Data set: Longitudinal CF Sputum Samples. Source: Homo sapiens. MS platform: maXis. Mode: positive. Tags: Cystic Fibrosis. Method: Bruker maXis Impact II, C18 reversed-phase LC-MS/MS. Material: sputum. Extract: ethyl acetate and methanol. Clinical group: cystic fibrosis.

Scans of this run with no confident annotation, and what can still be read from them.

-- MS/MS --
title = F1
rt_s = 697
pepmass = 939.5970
123.0415|1327 = C5H8NaO2+
181.0800|481
183.0638|442
191.1025|602
193.0800|417
195.0974|417
197.0739|551
237.1083|410 = C11H18NaO4+
251.1250|782 = C12H20NaO4+
255.1184|564 = C11H20NaO5+
279.1524|417
293.1445|385
353.1938|506
367.2083|429 = C18H32NaO6+
397.1863|506 = C20H29O8+
415.1687|635
471.2386|814 = C27H35O7+
527.2988|628
528.3087|814
937.5811|615
937.6298|513
939.5956|10000 = C49H89NaO13P+ (precursor)
Call: A weak lead: PI 40:3, C49H89O13P, [M+Na]+. A better scan would help confirm this.

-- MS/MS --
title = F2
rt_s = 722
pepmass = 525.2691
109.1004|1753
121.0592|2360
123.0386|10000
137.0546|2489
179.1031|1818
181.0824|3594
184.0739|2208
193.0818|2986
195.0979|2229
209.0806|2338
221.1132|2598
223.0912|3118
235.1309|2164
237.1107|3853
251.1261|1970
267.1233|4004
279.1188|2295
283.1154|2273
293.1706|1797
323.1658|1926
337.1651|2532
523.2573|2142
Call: Low-mass fragments fit 109.1004 C8H13+.

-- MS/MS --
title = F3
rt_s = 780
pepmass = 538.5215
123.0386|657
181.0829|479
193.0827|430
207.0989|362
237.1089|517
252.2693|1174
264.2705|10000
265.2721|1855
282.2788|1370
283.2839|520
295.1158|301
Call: Composition C34H68NO3+; not identified further. This ion alone may not settle the call.
